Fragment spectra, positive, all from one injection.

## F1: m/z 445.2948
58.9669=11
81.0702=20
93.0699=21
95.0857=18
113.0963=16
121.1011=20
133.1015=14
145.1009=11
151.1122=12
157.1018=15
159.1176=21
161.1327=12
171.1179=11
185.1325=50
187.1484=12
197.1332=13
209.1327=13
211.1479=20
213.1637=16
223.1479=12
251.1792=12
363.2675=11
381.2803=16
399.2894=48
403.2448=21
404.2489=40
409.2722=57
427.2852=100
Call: Losses from the precursor: H2O to 427.2852, CH2O2 to 399.2894, CH2O2 + H2O to 381.2803. By mass alone: 161.1327 C12H17+, 159.1176 C12H15+, 157.1018 C12H13+, 151.1122 C10H15O+, 145.1009 C11H13+, 133.1015 C10H13+, 121.1011 C9H13+, 113.0963 C7H13O+, 95.0857 C7H11+, 93.0699 C7H9+, 81.0702 C6H9+. Formula: undetermined. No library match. Retention 250 s.

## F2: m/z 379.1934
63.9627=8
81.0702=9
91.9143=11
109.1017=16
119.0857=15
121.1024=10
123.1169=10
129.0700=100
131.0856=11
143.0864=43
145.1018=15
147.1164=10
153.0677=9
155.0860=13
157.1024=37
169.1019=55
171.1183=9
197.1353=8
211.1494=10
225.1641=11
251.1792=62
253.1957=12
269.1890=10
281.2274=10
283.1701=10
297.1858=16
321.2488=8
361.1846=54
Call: By mass alone: 169.1019 C13H13+, 155.0860 C12H11+, 147.1164 C11H15+, 145.1018 C11H13+, 131.0856 C10H11+, 129.0700 C10H9+, 123.1169 C9H15+, 119.0857 C9H11+, 109.1017 C8H13+, 81.0702 C6H9+. Formula: undetermined. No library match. Retention 250 s.

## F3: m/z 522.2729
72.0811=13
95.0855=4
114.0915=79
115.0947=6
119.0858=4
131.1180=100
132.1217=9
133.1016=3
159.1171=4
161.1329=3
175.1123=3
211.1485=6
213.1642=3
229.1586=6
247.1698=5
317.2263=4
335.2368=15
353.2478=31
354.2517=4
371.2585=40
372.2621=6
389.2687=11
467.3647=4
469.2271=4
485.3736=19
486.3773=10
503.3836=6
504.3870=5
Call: Best ion formula, uncertain: C24H44NO9S+. This scan alone may not settle the call. Retention 252 s.

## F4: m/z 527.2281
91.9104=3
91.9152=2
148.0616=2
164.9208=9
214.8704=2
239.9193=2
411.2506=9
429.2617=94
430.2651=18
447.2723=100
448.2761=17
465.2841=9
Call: Likely formula C24H40O9S ([M+Na]+, ion C24H40NaO9S+). Retention 253 s.
Peaks: 429.2617 = C24H38NaO5+ (loss of H2O4S) | 447.2723 = C24H40NaO6+ (loss of SO3)

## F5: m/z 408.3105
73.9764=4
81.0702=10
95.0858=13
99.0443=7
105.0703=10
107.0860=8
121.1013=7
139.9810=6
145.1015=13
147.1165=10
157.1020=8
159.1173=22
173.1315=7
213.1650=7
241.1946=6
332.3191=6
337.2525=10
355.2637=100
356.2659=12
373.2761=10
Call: Tentatively 7alpha-hydroxy-3-oxo-5beta-cholan-24-oate, CC(CCC(=O)O)C1CCC2C3C(O)CC4CC(=O)CCC4(C)C3CCC12C or a related isomer (C24H38O4, [M+NH4]+). Likely class: Steroids and steroid derivatives. Retention 253 s.
Peaks: 81.0702 = C6H9+ | 95.0858 = C7H11+ | 99.0443 = C5H7O2+ | 105.0703 = C8H9+ | 107.0860 = C8H11+ | 121.1013 = C9H13+ | 145.1015 = C11H13+ | 147.1165 = C11H15+ | 157.1020 = C12H13+ | 159.1173 = C12H15+ | 213.1650 = C16H21+ (loss of C8H21NO4) | 337.2525 = C24H33O+ (loss of H9NO3) | 355.2637 = C24H35O2+ (loss of 2 H2O + NH3)
Ranked candidates for C24H38O4 [M+NH4]+: Apocholic acid, CC(CCC(=O)O)C1CCC2=C3CCC4CC(O)CCC4(C)C3CC(O)C21C 0.30 | 7alpha-hydroxy-3-oxo-5beta-cholan-24-oate, CC(CCC(=O)O)C1CCC2C3C(O)CC4CC(=O)CCC4(C)C3CCC12C 0.12 | not listed 0.58

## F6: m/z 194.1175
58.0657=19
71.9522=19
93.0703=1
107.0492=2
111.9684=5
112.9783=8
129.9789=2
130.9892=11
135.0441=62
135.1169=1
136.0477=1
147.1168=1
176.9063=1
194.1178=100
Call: Likely formula C11H16NO2 ([M]+, ion C11H16NO2+). Retention 254 s.
Peaks: 58.0657 = C3H8N+ (loss of C8H8O2) | 135.0441 = C8H7O2+ (loss of C3H9N) | 194.1178 = C11H16NO2+ precursor
Ranked candidates for C11H16NO2 [M]+: (4-carboxyphenyl)methyl-trimethylazanium, C[N+](C)(C)Cc1ccc(C(=O)O)cc1 0.48 | (3-carboxyphenyl)methyl-trimethylazanium, C[N+](C)(C)Cc1cccc(C(=O)O)c1 0.03 | not listed 0.49

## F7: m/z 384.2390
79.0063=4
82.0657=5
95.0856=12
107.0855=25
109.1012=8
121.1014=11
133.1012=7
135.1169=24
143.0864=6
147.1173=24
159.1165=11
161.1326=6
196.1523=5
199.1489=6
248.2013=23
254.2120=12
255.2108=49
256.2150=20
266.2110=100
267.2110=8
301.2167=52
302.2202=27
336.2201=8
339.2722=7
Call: Best ion formula, uncertain: C20H34NO6+. This scan alone may not settle the call. Retention 254 s.
Peaks: 82.0657 = C5H8N+ | 95.0856 = C7H11+ | 107.0855 = C8H11+ | 109.1012 = C8H13+ | 121.1014 = C9H13+ | 133.1012 = C10H13+ | 135.1169 = C10H15+ | 143.0864 = C11H11+ | 147.1173 = C11H15+ | 159.1165 = C12H15+ | 161.1326 = C12H17+ | 199.1489 = C15H19+ (loss of C5H15NO6) | 248.2013 = C16H26NO+ (loss of C4H8O5) | 254.2120 = C15H28NO2+ (loss of C5H6O4) | 255.2108 = C19H27+ (loss of CH7NO6) | 266.2110 = C16H28NO2+ (loss of C4H6O4)

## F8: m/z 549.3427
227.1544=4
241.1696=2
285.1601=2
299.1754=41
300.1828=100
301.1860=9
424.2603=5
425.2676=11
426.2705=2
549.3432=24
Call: Best ion formula, uncertain: C32H45N4O4+. This scan alone may not settle the call. Retention 257 s.
Peaks: 299.1754 = C18H23N2O2+ | 300.1828 = C18H24N2O2+• | 424.2603 = C25H34N3O3+ (loss of C7H11NO) | 549.3432 = C32H45N4O4+ precursor

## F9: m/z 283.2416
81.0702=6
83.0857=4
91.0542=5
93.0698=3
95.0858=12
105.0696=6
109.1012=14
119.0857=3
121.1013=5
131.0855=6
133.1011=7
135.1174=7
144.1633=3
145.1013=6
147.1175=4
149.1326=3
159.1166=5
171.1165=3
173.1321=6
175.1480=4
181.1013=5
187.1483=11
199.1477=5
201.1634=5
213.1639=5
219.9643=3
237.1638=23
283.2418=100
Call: Ion formula C21H31+; adduct and structure open. Retention 259 s.
Peaks: 81.0702 = C6H9+ | 83.0857 = C6H11+ | 91.0542 = C7H7+ (loss of C14H24) | 93.0698 = C7H9+ (loss of C14H22) | 95.0858 = C7H11+ (loss of C14H20) | 105.0696 = C8H9+ (loss of C13H22) | 109.1012 = C8H13+ (loss of C13H18) | 119.0857 = C9H11+ (loss of C12H20) | 121.1013 = C9H13+ (loss of C12H18) | 131.0855 = C10H11+ (loss of C11H20) | 133.1011 = C10H13+ (loss of C11H18) | 135.1174 = C10H15+ (loss of C11H16) | 145.1013 = C11H13+ (loss of C10H18) | 147.1175 = C11H15+ (loss of C10H16) | 149.1326 = C11H17+ (loss of C10H14) | 159.1166 = C12H15+ (loss of C9H16) | 171.1165 = C13H15+ (loss of C8H16) | 173.1321 = C13H17+ (loss of C8H14) | 175.1480 = C13H19+ (loss of C8H12) | 187.1483 = C14H19+ (loss of C7H12) | 199.1477 = C15H19+ (loss of C6H12) | 201.1634 = C15H21+ (loss of C6H10) | 213.1639 = C16H21+ (loss of C5H10) | 283.2418 = C21H31+ precursor
Ranked candidates for C21H34O2 [M+H-2H2O]+: C=CC1CCC2C3C(O)CC4CC(O)CCC4(C)C3CCC12C 0.08 | C=CC1CCC2C3CCC4CC(O)CCC4(C)C3CC(O)C12C 0.08 | pregnenediol, CC(O)C1CCC2C3CC=C4CC(O)CCC4(C)C3CCC12C 0.05 | not listed 0.79

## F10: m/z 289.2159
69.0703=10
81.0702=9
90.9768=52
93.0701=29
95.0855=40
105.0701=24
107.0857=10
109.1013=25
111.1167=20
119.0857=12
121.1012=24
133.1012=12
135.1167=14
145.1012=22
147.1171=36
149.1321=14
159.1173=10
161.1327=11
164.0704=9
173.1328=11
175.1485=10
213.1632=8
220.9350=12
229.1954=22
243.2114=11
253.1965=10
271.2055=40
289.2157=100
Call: Ion formula C19H29O2+; adduct and structure open. Retention 259 s.
Peaks: 69.0703 = C5H9+ | 81.0702 = C6H9+ | 93.0701 = C7H9+ (loss of C12H20O2) | 95.0855 = C7H11+ (loss of C12H18O2) | 105.0701 = C8H9+ (loss of C11H20O2) | 107.0857 = C8H11+ (loss of C11H18O2) | 109.1013 = C8H13+ (loss of C11H16O2) | 111.1167 = C8H15+ (loss of C11H14O2) | 119.0857 = C9H11+ (loss of C10H18O2) | 121.1012 = C9H13+ (loss of C10H16O2) | 133.1012 = C10H13+ (loss of C9H16O2) | 135.1167 = C10H15+ (loss of C9H14O2) | 145.1012 = C11H13+ (loss of C8H16O2) | 147.1171 = C11H15+ (loss of C8H14O2) | 149.1321 = C11H17+ (loss of C8H12O2) | 159.1173 = C12H15+ (loss of C7H14O2) | 161.1327 = C12H17+ (loss of C7H12O2) | 173.1328 = C13H17+ (loss of C6H12O2) | 175.1485 = C13H19+ (loss of C6H10O2) | 213.1632 = C16H21+ (loss of C3H8O2) | 229.1954 = C17H25+ (loss of C2H4O2) | 243.2114 = C18H27+ (loss of CH2O2) | 271.2055 = C19H27O+ (loss of H2O) | 289.2157 = C19H29O2+ precursor
Ranked candidates: Oxandrolone, CC12COC(=O)CC1CCC1C2CCC2(C)C1CCC2(C)O as [M+H-H2O]+ 0.11 | CC1CCC2C3CCC4CC(=O)OC(O)C4(C)C3CCC12C as [M+H-H2O]+ 0.06 | CC12CCC(=O)OC1CCC1C2CCC2(C)C1CCC2(C)O as [M+H-H2O]+ 0.03 | CC12CC(=O)C3C(CCC4CCCCC43C)C1CCC2=O as [M+H]+ 0.03 | not listed 0.77

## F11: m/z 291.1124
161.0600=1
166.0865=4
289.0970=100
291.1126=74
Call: Best ion formula, uncertain: C18H15N2O2+. This scan alone may not settle the call. Retention 262 s.

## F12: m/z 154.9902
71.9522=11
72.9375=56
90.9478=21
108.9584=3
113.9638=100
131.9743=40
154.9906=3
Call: Likely inorganic or metal-containing ion. Retention 262 s.

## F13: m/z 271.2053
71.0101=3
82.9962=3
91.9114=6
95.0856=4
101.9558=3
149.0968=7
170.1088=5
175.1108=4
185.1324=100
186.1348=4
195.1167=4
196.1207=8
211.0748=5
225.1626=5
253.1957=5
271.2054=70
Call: Ion formula C19H27O+; adduct and structure open. This scan alone may not settle the call. Retention 262 s.
Peaks: 149.0968 = C10H13O+ (loss of C9H14) | 185.1324 = C14H17+ (loss of C5H10O) | 253.1957 = C19H25+ (loss of H2O) | 271.2054 = C19H27O+ precursor

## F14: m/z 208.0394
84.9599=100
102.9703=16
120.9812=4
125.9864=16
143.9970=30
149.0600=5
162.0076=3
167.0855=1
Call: Likely calcium adduct ion: CaC7H10N3O2+. Retention 268 s.

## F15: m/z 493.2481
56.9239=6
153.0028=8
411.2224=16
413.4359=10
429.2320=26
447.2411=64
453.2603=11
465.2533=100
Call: Losses from the precursor: CO to 465.2533, CH2O2 + H2O to 429.2320. Candidate ion formulas, none certain: C23H43O7P2+ (score 0.34, explains 77%). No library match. Retention 269 s.

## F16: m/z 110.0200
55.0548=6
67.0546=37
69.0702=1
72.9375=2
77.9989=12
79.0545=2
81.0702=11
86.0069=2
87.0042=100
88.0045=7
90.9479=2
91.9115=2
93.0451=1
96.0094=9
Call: Formula: undetermined. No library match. Retention 269 s.

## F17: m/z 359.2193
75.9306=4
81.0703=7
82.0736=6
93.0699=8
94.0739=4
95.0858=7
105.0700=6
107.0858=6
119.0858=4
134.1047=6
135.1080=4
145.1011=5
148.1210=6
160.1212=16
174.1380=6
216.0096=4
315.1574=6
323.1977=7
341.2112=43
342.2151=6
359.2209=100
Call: Likely formula C20H32O4 ([M+Na]+, ion C20H32NaO4+). Retention 270 s.

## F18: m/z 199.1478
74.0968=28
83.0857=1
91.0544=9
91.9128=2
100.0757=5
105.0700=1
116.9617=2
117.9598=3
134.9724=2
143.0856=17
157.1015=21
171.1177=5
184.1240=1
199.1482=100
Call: Ion formula C15H19+; adduct and structure open. Retention 271 s.
Peaks: 83.0857 = C6H11+ (loss of C9H8) | 91.0544 = C7H7+ (loss of C8H12) | 105.0700 = C8H9+ (loss of C7H10) | 143.0856 = C11H11+ (loss of C4H8) | 157.1015 = C12H13+ (loss of C3H6) | 171.1177 = C13H15+ (loss of C2H4) | 199.1482 = C15H19+ precursor

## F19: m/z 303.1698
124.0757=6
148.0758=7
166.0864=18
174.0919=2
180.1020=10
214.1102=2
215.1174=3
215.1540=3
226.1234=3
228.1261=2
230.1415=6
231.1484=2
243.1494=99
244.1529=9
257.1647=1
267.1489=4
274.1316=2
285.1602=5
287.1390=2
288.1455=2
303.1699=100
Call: Tentatively CCC1=C(C)C(=O)NC1=Cc1[nH]c(C)c(CCC(=O)O)c1C or a related isomer (C17H22N2O3, [M+H]+). Likely class: Tetrapyrroles and derivatives. Retention 272 s.
Peaks: 124.0757 = C7H10NO+ (loss of C10H13NO2) | 148.0758 = C9H10NO+ (loss of C8H13NO2) | 166.0864 = C9H12NO2+ (loss of C8H11NO) | 180.1020 = C10H14NO2+ (loss of C7H9NO) | 243.1494 = C15H19N2O+ (loss of C2H4O2) | 285.1602 = C17H21N2O2+ (loss of H2O) | 303.1699 = C17H23N2O3+ precursor
Ranked candidates for C17H22N2O3 [M+H]+: CCC1=C(C)C(=O)NC1=Cc1[nH]c(C)c(CCC(=O)O)c1C 0.29 | CCC1=C(CC)C(=Cc2[nH]cc(CCC(=O)O)c2C)NC1=O 0.05 | CCC1=C(C)C(=O)NC1=Cc1cc(C)c(CCCC(=O)O)[nH]1 0.04 | not listed 0.62

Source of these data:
Organism or sample type: Rattus norvegicus
Instrument: Q Exactive
Preparation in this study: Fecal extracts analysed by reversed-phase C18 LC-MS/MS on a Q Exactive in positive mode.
Setting: normal light-dark cycle
Treatment: prebiotic diet
Material: feces
Project: ONR Primary - Rat - fecal
